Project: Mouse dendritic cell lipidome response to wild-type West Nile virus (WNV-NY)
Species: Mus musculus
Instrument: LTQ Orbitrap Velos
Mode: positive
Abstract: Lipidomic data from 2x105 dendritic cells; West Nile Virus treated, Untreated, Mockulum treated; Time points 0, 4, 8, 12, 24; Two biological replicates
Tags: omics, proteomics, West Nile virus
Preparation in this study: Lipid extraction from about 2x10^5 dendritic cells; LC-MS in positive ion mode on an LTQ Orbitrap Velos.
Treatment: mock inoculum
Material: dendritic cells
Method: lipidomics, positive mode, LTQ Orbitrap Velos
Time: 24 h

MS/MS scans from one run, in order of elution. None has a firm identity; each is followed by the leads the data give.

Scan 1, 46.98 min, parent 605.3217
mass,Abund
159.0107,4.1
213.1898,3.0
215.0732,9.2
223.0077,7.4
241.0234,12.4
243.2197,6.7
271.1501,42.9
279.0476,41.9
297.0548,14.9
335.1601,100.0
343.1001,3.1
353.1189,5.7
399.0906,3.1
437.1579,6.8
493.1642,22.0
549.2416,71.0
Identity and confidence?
The ion is C33H51O6P2+. A better scan would help confirm this.

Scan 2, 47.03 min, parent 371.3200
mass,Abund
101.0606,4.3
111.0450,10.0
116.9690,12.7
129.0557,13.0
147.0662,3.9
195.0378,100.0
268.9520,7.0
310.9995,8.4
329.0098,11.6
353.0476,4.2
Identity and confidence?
Ion formula probably C22H43O4+. A better scan would help confirm this. Some main peaks are unassigned, so the spectrum may be mixed.

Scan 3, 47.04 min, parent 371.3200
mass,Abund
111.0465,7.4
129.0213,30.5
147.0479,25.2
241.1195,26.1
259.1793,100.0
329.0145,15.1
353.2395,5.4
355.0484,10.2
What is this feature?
Ion formula probably C22H43O4+. A better scan would help confirm this. Some main peaks are unassigned, so the spectrum may be mixed.

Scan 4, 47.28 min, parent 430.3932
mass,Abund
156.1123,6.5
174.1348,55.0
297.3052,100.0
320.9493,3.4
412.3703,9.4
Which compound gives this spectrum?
C25H52NO4+; most likely C25H51NO4 as [M+H]+. No structure assigned. Class: Fatty Acyls. A better scan would help confirm this. Estimated probability 0.91.
Ranked candidates for C25H51NO4 [M+H]+: CCCCCCCCCCCCCCCC(=O)OC(C)CN(CC(C)O)CC(C)O (in silico): 0.16 | other: 0.84

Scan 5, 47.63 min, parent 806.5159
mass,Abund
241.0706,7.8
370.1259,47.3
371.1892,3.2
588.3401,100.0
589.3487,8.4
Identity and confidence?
Assigned ions: 370.1259 C27H16NO+, 241.0706 C9H14NaO6+. Ion formula probably C48H69N3NaO6+.

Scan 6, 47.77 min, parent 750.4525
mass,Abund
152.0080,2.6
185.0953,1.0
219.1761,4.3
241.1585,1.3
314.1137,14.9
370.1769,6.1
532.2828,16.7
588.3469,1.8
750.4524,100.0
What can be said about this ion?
Peaks explained: 532.2828 C29H39N3NaO5+, 370.1769 C18H25N3NaO4+, 314.1137 C14H17N3NaO4+. C44H61N3NaO6+; most likely C44H61N3O6 as [M+Na]+. No structure assigned. Estimated probability 0.86.
Ranked candidates for C44H61N3O6 [M+Na]+: CC(C)(C)c1cc(Cn2c(=O)n(Cc3cc(C(C)(C)C)c(O)c(C(C)(C)C)c3)c(=O)n(Cc3cc(C(C)(C)C)c(O)c(C(C)(C)C)c3)c2=O)ccc1O: 0.24 | CCCCc1cc(O)ccc1Cn1c(=O)n(Cc2cc(CCCC)c(O)c(CCCC)c2)c(=O)n(Cc2cc(CCCC)c(O)c(CCCC)c2)c1=O: 0.03 | other: 0.73

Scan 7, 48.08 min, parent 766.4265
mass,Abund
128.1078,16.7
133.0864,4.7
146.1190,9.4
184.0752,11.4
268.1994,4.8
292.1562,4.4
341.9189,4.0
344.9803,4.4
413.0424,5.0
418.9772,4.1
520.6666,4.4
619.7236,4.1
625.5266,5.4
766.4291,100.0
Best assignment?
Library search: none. No confident formula. Fragments with one fitting formula: 146.1190 C7H16NO2+, 128.1078 C7H14NO+.

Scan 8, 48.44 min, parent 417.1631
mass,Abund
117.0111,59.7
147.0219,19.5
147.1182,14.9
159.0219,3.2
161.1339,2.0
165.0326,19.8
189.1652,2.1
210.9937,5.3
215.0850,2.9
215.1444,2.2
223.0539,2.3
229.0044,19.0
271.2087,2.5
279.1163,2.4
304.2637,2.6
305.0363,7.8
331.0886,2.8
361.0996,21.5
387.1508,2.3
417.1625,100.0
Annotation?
Main product ions: 361.0996 C15H23O6P2+, 229.0044 C5H11O6P2+, 147.1182 C11H15+, 147.0219 C5H8O3P+. [M+H]+ of C19H30O6P2; a weak lead is CC(C)(C)c1ccc(OP2OCC3(COP(O)OC3)CO2)c(C(C)(C)C)c1 or something close to it. Estimated probability 0.52.
Ranked candidates for C19H30O6P2 [M+H]+: CC(C)(C)c1ccc(OP2OCC3(COP(O)OC3)CO2)c(C(C)(C)C)c1: 0.35 | CC(C)(C)c1cccc(C(C)(C)C)c1OP1OCC2(COP(O)OC2)CO1 (in silico): 0.03 | other: 0.62

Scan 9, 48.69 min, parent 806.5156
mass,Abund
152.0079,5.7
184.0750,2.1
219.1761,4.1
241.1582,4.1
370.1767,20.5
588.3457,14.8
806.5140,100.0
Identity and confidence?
Fragments: 588.3457 C33H47N3NaO5+, 370.1767 C18H25N3NaO4+. [M+Na]+ of C48H69N3O6; a weak lead is CC(C)Cc1cc(Cn2c(=O)n(Cc3cc(CC(C)C)c(O)c(C(C)(C)C)c3)c(=O)n(Cc3cc(CC(C)C)c(O)c(C(C)(C)C)c3)c2=O)cc(C(C)(C)C)c1O or something close to it. Class: Benzene and substituted derivatives. Estimated probability 0.51.
Ranked candidates for C48H69N3O6 [M+Na]+: Irganox 3114, CC(C)(C)c1cc(Cn2c(=O)n(Cc3cc(C(C)(C)C)c(O)c(C(C)(C)C)c3)c(=O)n(Cc3cc(C(C)(C)C)c(O)c(C(C)(C)C)c3)c2=O)cc(C(C)(C)C)c1O: 0.30 | CC(C)Cc1cc(Cn2c(=O)n(Cc3cc(CC(C)C)c(O)c(C(C)(C)C)c3)c(=O)n(Cc3cc(CC(C)C)c(O)c(C(C)(C)C)c3)c2=O)cc(C(C)(C)C)c1O: 0.03 | other: 0.67

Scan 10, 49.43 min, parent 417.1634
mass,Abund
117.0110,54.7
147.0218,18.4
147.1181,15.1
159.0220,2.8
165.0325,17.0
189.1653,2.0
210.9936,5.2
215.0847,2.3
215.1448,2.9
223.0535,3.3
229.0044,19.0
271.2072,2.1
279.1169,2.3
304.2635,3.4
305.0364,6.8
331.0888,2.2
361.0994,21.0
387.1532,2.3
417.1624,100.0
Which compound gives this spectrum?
Fragments: 361.0994 C15H23O6P2+, 305.0364 C11H15O6P2+, 229.0044 C5H11O6P2+, 210.9936 C5H9O5P2+, 147.1181 C11H15+, 147.0218 C5H8O3P+. [M+H]+ of C19H30O6P2; a weak lead is CC(C)(C)c1ccc(OP2OCC3(COP(O)OC3)CO2)c(C(C)(C)C)c1 or something close to it. Estimated probability 0.52.
Ranked candidates for C19H30O6P2 [M+H]+: CC(C)(C)c1ccc(OP2OCC3(COP(O)OC3)CO2)c(C(C)(C)C)c1: 0.35 | CC(C)(C)c1cccc(C(C)(C)C)c1OP1OCC2(COP(O)OC2)CO1 (in silico): 0.03 | other: 0.62

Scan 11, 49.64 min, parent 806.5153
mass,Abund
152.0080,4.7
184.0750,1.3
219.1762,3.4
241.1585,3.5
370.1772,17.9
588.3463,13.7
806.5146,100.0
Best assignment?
[M+Na]+ of C48H69N3O6; a weak lead is CC(C)Cc1cc(Cn2c(=O)n(Cc3cc(CC(C)C)c(O)c(C(C)(C)C)c3)c(=O)n(Cc3cc(CC(C)C)c(O)c(C(C)(C)C)c3)c2=O)cc(C(C)(C)C)c1O or something close to it. Class: Benzene and substituted derivatives. Estimated probability 0.51.
Ranked candidates for C48H69N3O6 [M+Na]+: Irganox 3114, CC(C)(C)c1cc(Cn2c(=O)n(Cc3cc(C(C)(C)C)c(O)c(C(C)(C)C)c3)c(=O)n(Cc3cc(C(C)(C)C)c(O)c(C(C)(C)C)c3)c2=O)cc(C(C)(C)C)c1O: 0.30 | CC(C)Cc1cc(Cn2c(=O)n(Cc3cc(CC(C)C)c(O)c(C(C)(C)C)c3)c(=O)n(Cc3cc(CC(C)C)c(O)c(C(C)(C)C)c3)c2=O)cc(C(C)(C)C)c1O: 0.03 | other: 0.67

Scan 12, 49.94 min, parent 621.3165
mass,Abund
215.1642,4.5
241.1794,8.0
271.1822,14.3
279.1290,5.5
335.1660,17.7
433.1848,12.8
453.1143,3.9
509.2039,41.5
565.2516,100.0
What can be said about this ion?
C33H51O7P2+; most likely C33H50O7P2 as [M+H]+. No structure assigned. Class: Benzene and substituted derivatives. A better scan would help confirm this. Estimated probability 0.89.
Ranked candidates for C33H50O7P2 [M+H]+: CC(C)(C)c1ccc(OP2OCC3(CO2)COP(=O)(Oc2ccc(C(C)(C)C)cc2C(C)(C)C)OC3)c(C(C)(C)C)c1: 0.29 | CC(C)(C)c1ccc(OP2(=O)OCC3(CO2)COP(=O)(c2ccc(C(C)(C)C)cc2C(C)(C)C)OC3)c(C(C)(C)C)c1 (in silico): 0.03 | other: 0.68

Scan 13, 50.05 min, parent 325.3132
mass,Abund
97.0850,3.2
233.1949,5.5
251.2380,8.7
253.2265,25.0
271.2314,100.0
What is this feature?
The ion is C21H41O2+. A better scan would help confirm this. Some main peaks are unassigned, so the spectrum may be mixed.

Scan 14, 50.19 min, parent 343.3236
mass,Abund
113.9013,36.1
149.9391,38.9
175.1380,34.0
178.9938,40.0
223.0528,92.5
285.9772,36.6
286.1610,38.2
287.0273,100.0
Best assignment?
Ion formula probably C21H43O3+.

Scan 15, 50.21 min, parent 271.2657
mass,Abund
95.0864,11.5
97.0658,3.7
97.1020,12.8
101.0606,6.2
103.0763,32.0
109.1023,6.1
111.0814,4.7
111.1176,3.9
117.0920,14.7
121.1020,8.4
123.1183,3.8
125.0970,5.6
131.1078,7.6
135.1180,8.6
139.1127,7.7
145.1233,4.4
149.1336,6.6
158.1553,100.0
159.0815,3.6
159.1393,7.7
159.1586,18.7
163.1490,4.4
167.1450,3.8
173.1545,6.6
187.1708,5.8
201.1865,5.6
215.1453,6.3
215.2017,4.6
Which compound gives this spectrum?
C17H35O2+; most likely C17H34O2 as [M+H]+. No structure assigned.

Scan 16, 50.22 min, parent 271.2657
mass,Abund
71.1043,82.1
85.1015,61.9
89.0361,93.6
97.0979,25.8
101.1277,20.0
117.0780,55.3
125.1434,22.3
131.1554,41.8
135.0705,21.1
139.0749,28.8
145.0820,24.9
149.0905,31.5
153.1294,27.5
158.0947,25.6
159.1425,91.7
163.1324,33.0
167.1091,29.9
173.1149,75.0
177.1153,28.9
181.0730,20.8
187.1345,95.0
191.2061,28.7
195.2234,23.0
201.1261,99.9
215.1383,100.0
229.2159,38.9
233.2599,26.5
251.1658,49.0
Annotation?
Ion formula probably C17H35O2+. Some main peaks are unassigned, so the spectrum may be mixed.

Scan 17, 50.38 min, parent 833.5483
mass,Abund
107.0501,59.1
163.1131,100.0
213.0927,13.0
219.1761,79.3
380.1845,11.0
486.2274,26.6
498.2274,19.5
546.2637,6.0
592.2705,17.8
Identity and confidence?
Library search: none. No confident formula. Fragments with one fitting formula: 163.1131 C11H15O+, 107.0501 C7H7O+.

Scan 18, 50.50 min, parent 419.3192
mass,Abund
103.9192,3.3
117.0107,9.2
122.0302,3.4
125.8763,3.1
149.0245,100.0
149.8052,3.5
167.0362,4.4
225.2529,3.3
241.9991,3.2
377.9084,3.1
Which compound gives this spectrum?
C26H43O4+; most likely C26H42O4 as [M+H]+. No structure assigned. Class: Benzene and substituted derivatives. Estimated probability 0.87.
Ranked candidates for C26H42O4 [M+H]+: Diisononyl phthalate, CC(C)CCCCCCOC(=O)c1ccccc1C(=O)OCCCCCCC(C)C: 0.21 | CCCCC(C)COC(=O)c1ccccc1C(=O)OCCC(C)CC(C)CCCC: 0.07 | Dinonyl phthalate, CCCCCCCCCOC(=O)c1ccccc1C(=O)OCCCCCCCCC: 0.06 | Octyl decyl phthalate, CCCCCCCCCCOC(=O)c1ccccc1C(=O)OCCCCCCCC: 0.06 | bis(2-ethylheptyl) benzene-1,2-dicarboxylate, CCCCCC(CC)COC(=O)c1ccccc1C(=O)OCC(CC)CCCCC: 0.03 | other: 0.57

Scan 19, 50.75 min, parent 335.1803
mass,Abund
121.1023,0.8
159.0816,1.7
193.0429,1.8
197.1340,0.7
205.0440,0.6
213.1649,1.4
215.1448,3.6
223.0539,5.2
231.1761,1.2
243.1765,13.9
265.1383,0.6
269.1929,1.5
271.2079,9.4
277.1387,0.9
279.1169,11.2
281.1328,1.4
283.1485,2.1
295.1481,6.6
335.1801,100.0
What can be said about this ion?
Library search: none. Tentative formulas, best first: C20H28ClO2+ 0.50; C19H28O3P+ 0.37. If C20H28ClO2+: peaks explained: 279.1169 C16H20ClO2+, 271.2079 C19H27O+, 243.1765 C17H23O+. Precursor loses C4H8 to 279.1169.
